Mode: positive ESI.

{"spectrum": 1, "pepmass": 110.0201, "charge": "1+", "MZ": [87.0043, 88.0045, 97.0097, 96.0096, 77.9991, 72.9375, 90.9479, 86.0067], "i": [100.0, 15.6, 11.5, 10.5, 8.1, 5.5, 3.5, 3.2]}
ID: Reads as magnesium adduct ion (MgC2H4N3O+). This scan alone may not settle the call. Confidence 0.89. Observed at 304 s.

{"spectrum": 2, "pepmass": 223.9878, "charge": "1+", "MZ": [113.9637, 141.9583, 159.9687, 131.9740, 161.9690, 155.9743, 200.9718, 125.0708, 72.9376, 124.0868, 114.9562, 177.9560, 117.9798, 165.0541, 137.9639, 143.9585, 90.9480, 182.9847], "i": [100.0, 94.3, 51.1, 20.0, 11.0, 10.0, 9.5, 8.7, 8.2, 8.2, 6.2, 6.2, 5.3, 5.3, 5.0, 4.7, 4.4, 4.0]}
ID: Likely inorganic or metal-containing ion. Confidence 0.80. Observed at 304 s.

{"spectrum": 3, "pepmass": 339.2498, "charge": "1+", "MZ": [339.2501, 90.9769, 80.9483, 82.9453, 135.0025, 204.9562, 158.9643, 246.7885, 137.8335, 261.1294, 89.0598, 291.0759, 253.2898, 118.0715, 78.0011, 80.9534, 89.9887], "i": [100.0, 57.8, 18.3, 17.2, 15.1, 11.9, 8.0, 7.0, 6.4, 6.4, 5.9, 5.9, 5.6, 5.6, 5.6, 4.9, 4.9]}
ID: Ion formula C18H36NaO4+; adduct and structure open. This scan alone may not settle the call. Much of the strong signal is not assigned to this ion. Observed at 305 s.

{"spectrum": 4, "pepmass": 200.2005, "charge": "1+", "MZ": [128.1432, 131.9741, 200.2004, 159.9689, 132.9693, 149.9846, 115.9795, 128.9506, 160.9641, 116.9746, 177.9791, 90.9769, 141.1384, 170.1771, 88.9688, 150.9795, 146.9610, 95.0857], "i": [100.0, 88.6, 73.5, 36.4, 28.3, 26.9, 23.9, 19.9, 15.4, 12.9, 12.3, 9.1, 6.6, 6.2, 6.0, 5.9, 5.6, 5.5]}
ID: Ion formula C12H26NO+; adduct and structure open. This scan alone may not settle the call. Much of the strong signal is not assigned to this ion. Observed at 308 s.

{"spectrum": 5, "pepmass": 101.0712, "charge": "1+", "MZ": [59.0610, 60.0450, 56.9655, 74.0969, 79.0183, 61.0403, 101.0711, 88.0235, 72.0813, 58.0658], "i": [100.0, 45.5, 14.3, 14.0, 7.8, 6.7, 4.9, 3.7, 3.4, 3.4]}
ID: Mass differences fit C2H2O to 59.0610. Main product ions: 60.0450 C2H6NO+, 59.0610 C2H7N2+. Ion formula probably C4H9N2O+. Confidence 0.88. Observed at 308 s.

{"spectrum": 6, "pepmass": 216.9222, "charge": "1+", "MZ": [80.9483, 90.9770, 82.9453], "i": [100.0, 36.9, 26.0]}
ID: Reads as salt cluster ion (C2O2ClF3Na3+). Confidence 0.97. Observed at 309 s.

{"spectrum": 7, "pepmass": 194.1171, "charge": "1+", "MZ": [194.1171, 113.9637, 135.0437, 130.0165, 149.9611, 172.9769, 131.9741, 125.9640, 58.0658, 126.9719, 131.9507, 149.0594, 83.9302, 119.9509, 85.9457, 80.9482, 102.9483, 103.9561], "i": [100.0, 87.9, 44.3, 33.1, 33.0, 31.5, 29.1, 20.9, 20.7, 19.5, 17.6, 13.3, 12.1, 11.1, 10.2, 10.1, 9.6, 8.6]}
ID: Mass differences fit C2H7N to 149.0594, C3H9N to 135.0437. Ion formula C11H16NO2+; adduct and structure open. This scan alone may not settle the call. Much of the strong signal is not assigned to this ion. Observed at 313 s.

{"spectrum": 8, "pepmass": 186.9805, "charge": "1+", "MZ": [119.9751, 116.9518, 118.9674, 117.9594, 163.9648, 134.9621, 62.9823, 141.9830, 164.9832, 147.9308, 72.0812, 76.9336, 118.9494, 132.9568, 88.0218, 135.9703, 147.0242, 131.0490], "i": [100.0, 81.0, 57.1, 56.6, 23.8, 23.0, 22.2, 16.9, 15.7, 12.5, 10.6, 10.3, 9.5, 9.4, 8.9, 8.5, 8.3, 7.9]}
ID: Likely inorganic or metal-containing ion. Confidence 0.80. Observed at 313 s.

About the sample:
MS platform: Q Exactive
Run type: blank
Data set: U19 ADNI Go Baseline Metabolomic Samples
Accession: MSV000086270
